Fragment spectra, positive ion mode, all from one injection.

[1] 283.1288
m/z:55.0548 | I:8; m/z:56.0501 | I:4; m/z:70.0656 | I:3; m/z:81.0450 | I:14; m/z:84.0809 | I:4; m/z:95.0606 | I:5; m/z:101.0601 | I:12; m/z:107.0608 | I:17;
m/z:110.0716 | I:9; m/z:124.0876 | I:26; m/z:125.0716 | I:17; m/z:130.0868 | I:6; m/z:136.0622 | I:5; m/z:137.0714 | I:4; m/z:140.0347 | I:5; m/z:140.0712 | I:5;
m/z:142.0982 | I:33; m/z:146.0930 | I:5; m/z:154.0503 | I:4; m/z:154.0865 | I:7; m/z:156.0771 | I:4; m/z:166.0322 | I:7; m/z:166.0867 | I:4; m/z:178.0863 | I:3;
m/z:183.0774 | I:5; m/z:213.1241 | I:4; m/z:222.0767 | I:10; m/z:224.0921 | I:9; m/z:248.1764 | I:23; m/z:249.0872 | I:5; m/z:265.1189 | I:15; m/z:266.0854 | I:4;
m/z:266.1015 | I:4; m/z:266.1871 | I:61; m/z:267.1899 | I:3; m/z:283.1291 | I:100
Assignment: Mass differences fit H2O to 265.1189, C5H7NO3 to 154.0865. Ion formula probably C13H19N2O5+. This scan alone may not settle the call. tR 52 s.

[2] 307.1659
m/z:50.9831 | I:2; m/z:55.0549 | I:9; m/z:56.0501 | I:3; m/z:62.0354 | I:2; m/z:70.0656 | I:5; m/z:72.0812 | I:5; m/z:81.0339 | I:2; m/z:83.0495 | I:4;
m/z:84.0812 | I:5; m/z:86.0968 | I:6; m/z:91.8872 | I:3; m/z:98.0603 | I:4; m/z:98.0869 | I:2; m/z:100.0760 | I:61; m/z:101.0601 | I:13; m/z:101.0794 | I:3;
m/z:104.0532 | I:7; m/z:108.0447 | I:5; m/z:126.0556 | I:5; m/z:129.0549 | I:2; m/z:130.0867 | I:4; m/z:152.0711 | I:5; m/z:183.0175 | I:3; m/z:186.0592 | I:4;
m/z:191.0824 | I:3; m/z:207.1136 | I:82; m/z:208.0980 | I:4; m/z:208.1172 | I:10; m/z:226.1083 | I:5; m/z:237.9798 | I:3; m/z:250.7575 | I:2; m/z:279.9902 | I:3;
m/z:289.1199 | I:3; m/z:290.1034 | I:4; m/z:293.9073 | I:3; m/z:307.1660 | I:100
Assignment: Ion formula probably C16H23N2O4+. This spectrum alone may not be enough to confirm it. tR 53 s.

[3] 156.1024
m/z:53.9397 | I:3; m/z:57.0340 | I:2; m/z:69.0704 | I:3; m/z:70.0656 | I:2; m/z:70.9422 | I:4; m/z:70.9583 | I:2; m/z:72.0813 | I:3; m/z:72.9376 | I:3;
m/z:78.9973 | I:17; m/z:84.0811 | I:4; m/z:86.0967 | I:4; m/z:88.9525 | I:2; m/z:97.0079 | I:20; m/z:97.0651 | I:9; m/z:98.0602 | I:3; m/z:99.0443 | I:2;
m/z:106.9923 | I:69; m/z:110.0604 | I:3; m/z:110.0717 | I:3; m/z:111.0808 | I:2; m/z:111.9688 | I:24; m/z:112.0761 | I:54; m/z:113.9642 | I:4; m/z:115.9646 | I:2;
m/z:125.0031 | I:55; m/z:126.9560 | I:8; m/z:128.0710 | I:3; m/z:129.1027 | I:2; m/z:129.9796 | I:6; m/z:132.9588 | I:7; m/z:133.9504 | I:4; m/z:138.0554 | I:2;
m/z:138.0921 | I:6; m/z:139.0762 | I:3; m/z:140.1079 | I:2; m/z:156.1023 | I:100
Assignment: Assigned ions: 138.0921 C8H12NO+, 112.0761 C6H10NO+, 110.0604 C6H8NO+, 97.0651 C6H9O+, 86.0967 C5H12N+, 84.0811 C5H10N+. The ion is C8H14NO2+. Some main peaks are unassigned, so the spectrum may be mixed. tR 53 s.

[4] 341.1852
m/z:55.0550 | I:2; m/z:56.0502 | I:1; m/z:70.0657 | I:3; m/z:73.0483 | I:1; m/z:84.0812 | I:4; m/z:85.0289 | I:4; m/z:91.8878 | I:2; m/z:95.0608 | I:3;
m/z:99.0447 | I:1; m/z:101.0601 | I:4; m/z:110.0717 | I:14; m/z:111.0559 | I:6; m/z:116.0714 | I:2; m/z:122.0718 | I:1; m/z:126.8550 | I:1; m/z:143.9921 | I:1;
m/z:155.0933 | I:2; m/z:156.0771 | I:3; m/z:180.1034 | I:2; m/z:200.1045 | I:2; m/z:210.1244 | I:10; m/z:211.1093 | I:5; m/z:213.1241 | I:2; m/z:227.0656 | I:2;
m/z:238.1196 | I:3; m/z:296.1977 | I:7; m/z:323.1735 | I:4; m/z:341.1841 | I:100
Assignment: Fragments: 210.1244 C10H16N3O2+, 111.0559 C5H7N2O+, 110.0717 C5H8N3+. C15H25N4O5+; most likely C15H24N4O5 as [M+H]+. No structure assigned. tR 54 s.

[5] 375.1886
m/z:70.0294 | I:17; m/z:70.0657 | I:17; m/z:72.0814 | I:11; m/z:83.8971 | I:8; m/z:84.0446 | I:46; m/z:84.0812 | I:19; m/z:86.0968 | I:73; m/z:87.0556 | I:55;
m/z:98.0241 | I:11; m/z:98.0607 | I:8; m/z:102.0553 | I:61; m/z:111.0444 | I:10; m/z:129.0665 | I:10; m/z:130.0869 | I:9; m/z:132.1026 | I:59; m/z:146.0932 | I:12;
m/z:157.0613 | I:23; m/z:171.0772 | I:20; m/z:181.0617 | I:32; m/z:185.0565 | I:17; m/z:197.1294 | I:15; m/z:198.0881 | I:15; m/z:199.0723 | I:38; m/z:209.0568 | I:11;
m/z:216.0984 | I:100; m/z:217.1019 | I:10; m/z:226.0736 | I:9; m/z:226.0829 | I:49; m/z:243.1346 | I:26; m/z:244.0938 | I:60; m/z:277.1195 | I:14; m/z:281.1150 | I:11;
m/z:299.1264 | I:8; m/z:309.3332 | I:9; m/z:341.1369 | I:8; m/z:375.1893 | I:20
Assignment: Fragments: 244.0938 C9H14N3O5+, 216.0984 C8H14N3O4+, 132.1026 C6H14NO2+, 102.0553 C4H8NO2+, 87.0556 C3H7N2O+, 86.0968 C5H12N+. [M+H]+ of C15H26N4O7; a weak lead is Asn-Glu-Ile, CCC(C)C(NC(=O)C(CCC(=O)O)NC(=O)C(N)CC(N)=O)C(=O)O or something close to it. tR 54 s.
Chance of each structure for C15H26N4O7 [M+H]+: Asn-Glu-Ile, CCC(C)C(NC(=O)C(CCC(=O)O)NC(=O)C(N)CC(N)=O)C(=O)O 34%; Asn-Glu-Leu, CC(C)CC(NC(=O)C(CCC(=O)O)NC(=O)C(N)CC(N)=O)C(=O)O 3%; not listed 63%

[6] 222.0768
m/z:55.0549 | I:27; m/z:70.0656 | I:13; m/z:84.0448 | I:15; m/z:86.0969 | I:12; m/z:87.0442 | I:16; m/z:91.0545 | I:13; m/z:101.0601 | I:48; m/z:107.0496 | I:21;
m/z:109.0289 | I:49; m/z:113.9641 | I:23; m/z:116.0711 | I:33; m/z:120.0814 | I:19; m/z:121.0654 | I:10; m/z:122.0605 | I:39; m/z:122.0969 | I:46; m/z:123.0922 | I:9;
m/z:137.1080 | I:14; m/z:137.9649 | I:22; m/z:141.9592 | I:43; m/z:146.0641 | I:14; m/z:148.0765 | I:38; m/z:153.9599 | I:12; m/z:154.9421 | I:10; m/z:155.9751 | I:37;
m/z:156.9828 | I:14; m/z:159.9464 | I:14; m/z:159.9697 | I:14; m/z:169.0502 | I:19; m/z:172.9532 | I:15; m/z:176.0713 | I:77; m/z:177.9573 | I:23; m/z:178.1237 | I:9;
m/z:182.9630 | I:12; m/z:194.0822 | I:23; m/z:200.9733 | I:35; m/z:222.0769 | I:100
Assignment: Mass differences fit CO to 194.0822, CH2O2 to 176.0713, C2H2O3 to 148.0765. Fragment formulas: 176.0713 C10H10NO2+, 122.0969 C8H12N+, 109.0289 C6H5O2+, 101.0601 C5H9O2+. C11H12NO4+; most likely C11H11NO4 as [M+H]+. No structure assigned. tR 54 s.
Chance of each structure for C11H11NO4 [M+H]+: 1-(4-hydroxyphenyl)-5-oxopyrrolidine-2-carboxylic acid, O=C(O)C1CCC(=O)N1c1ccc(O)cc1 18%; not listed 82%

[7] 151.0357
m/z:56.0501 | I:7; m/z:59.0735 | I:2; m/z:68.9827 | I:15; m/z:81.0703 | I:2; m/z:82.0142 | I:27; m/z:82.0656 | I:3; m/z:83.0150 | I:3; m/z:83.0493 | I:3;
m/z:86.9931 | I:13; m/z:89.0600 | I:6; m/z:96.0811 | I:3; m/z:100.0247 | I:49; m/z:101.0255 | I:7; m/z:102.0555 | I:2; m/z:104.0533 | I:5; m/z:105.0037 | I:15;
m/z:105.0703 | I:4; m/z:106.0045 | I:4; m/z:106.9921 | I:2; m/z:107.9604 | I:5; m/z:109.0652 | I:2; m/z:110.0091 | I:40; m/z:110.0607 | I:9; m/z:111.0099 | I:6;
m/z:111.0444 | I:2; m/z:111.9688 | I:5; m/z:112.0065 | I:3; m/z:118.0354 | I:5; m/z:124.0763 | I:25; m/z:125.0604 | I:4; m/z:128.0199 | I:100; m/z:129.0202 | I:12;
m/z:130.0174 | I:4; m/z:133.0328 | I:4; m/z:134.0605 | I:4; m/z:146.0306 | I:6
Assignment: Likely magnesium adduct ion: MgC5H7N2O2+. tR 55 s.

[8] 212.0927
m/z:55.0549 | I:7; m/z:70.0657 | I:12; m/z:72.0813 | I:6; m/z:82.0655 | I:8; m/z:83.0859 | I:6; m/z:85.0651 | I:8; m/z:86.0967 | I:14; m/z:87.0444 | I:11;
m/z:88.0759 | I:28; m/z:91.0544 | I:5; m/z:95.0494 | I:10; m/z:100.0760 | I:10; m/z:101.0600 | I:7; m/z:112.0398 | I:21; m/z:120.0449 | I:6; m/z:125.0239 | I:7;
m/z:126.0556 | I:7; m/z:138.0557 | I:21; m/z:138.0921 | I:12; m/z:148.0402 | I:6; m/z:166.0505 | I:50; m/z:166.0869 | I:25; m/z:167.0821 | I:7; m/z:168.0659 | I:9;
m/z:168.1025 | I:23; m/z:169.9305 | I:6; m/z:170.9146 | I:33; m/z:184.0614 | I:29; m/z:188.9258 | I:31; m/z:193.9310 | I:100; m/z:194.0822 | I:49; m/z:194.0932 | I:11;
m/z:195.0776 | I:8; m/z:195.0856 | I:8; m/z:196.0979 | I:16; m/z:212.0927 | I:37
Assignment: Mass differences fit H2O to 194.0822, C2H4 to 184.0614, CH2O2 to 166.0869, C2H6O to 166.0505. Assigned ions: 194.0822 C10H12NO3+, 184.0614 C8H10NO4+, 166.0505 C8H8NO3+. Ion formula probably C10H14NO4+. tR 55 s.

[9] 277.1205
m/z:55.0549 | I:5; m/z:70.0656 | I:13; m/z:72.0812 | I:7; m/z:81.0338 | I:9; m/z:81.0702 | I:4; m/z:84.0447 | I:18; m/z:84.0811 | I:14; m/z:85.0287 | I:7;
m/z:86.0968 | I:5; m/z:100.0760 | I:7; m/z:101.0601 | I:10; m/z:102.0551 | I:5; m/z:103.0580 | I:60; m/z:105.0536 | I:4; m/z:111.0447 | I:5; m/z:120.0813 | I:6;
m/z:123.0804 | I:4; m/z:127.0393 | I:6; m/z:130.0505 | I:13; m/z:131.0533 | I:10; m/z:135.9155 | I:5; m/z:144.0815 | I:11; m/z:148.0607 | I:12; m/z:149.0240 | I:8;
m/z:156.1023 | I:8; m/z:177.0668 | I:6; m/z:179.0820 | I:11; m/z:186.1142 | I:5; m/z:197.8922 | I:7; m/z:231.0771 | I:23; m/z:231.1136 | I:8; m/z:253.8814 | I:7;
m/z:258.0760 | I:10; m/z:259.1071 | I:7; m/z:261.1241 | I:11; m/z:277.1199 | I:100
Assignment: By mass alone: 148.0607 C5H10NO4+, 130.0505 C5H8NO3+, 84.0811 C5H10N+, 84.0447 C4H6NO+, 70.0656 C4H8N+. No confident formula. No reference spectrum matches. tR 55 s.

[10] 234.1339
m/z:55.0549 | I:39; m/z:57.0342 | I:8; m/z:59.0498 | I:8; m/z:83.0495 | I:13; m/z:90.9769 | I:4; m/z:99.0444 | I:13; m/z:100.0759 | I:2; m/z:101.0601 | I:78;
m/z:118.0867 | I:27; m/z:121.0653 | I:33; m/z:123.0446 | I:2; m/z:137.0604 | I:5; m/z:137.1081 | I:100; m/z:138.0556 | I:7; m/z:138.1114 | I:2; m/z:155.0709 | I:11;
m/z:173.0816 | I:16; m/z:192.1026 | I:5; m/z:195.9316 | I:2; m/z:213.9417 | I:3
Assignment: Ion formula probably C10H20NO5+. This ion alone may not settle the call. tR 56 s.

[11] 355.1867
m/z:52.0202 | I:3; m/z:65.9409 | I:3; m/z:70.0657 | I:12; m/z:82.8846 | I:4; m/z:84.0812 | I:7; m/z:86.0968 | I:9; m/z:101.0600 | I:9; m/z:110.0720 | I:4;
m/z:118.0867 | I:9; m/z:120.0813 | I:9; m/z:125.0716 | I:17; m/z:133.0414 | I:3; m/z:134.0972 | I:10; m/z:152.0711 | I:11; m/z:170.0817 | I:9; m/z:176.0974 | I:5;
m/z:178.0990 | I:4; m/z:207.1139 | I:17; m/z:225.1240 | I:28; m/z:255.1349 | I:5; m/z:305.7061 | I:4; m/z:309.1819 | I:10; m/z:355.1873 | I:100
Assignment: Mass differences fit CH2O2 to 309.1819. Tentative formulas, best first: C17H27N2O6+ (83% of fragment height). If right, neutral C17H26N2O6, [M+H]+. Assuming C17H27N2O6+: main product ions: 225.1240 C11H17N2O3+, 125.0716 C6H9N2O+. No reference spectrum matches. tR 56 s.

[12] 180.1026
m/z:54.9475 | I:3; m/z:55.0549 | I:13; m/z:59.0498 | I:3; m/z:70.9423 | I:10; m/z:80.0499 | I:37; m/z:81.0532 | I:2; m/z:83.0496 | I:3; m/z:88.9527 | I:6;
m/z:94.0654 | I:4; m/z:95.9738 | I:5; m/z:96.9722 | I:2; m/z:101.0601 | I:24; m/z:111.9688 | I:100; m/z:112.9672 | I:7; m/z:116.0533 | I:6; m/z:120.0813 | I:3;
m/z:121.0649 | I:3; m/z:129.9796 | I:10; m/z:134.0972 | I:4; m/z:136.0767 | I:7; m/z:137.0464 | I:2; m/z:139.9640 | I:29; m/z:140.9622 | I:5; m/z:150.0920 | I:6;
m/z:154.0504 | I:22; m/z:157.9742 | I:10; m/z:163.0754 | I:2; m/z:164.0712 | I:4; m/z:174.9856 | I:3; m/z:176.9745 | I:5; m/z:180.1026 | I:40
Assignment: Assigned ions: 101.0601 C5H9O2+, 80.0499 C5H6N+. Ion formula probably C10H14NO2+. Some main peaks are unassigned, so the spectrum may be mixed. tR 56 s.

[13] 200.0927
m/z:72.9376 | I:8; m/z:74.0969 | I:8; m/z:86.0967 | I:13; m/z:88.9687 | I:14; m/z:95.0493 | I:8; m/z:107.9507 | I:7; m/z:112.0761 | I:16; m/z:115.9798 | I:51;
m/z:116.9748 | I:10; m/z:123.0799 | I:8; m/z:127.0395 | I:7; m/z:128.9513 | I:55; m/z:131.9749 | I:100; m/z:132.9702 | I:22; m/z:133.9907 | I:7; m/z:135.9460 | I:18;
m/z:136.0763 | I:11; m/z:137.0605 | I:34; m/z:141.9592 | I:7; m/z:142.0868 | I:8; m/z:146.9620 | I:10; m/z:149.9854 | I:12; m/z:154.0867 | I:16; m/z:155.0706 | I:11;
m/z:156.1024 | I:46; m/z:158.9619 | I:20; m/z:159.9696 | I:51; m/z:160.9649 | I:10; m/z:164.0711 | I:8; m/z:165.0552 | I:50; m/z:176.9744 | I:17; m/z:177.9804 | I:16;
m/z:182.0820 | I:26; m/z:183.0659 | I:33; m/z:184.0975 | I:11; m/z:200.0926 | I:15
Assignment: Mass differences fit NH3 to 183.0659, H2O to 182.0820, H2O + NH3 to 165.0552, CO2 to 156.1024. The ion is C9H14NO4+. This scan alone may not settle the call. Some main peaks are unassigned, so the spectrum may be mixed. tR 56 s.

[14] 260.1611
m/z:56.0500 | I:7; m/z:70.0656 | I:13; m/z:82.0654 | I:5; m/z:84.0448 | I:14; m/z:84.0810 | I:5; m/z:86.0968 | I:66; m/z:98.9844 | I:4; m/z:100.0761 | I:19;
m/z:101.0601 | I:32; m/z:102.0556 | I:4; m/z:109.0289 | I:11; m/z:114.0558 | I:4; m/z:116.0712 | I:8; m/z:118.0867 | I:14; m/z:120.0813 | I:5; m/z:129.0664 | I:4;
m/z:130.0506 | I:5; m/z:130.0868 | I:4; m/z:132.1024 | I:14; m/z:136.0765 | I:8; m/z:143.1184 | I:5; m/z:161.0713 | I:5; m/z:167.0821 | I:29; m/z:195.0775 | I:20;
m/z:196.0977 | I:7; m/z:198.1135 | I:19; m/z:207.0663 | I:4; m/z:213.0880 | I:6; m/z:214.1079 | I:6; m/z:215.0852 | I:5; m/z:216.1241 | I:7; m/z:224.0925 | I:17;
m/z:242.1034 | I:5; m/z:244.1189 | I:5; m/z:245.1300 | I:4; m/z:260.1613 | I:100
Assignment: Peaks explained: 101.0601 C5H9O2+, 86.0968 C5H12N+. C11H22N3O4+; most likely C11H21N3O4 as [M+H]+. No structure assigned. tR 56 s.

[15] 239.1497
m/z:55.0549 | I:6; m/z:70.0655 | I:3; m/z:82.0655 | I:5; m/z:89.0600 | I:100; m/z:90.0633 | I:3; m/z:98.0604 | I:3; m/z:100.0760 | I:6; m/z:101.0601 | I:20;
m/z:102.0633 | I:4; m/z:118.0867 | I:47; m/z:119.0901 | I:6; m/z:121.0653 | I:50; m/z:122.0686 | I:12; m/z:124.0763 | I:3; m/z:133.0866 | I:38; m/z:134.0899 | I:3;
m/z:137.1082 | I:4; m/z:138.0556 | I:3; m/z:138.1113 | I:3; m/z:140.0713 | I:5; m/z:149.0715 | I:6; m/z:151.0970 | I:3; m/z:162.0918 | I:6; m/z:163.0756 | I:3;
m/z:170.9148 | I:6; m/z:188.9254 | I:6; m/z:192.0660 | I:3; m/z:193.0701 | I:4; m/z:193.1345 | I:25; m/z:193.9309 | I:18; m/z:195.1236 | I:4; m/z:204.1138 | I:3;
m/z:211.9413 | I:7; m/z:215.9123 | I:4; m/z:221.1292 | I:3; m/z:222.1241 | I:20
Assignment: Peaks explained: 133.0866 C6H13O3+, 121.0653 C8H9O+, 101.0601 C5H9O2+, 89.0600 C4H9O2+. C10H23O6+; most likely C10H22O6 as [M+H]+. No structure assigned. tR 57 s.
Chance of each structure for C10H22O6 [M+H]+: pentaethylene glycol, OCCOCCOCCOCCOCCO 45%; not listed 55%

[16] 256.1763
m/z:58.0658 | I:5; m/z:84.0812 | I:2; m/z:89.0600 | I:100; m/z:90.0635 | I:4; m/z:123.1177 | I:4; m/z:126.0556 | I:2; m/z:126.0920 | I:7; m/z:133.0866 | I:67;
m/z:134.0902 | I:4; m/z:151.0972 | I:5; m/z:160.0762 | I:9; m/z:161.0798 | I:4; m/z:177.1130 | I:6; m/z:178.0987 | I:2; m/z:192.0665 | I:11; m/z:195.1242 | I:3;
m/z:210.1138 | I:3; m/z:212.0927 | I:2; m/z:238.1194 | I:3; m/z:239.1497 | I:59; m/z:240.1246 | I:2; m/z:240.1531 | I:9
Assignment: Mass differences fit NH3 to 239.1497. Peaks explained: 239.1497 C10H23O6+, 177.1130 C8H17O4+, 133.0866 C6H13O3+, 89.0600 C4H9O2+. [M+NH4]+ of C10H22O6, probably pentaethylene glycol, OCCOCCOCCOCCOCCO. tR 57 s.
Chance of each structure for C10H22O6 [M+NH4]+: pentaethylene glycol, OCCOCCOCCOCCOCCO 88%; not listed 12%

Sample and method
Organism or sample type: Homo sapiens
Acquired on: Q Exactive
Run details: extract: methanol-water (1:1); material: feces; treatment: vegan diet; material form: aqueous; method: Q Exactive, C18 reverse phase, positive mode
Data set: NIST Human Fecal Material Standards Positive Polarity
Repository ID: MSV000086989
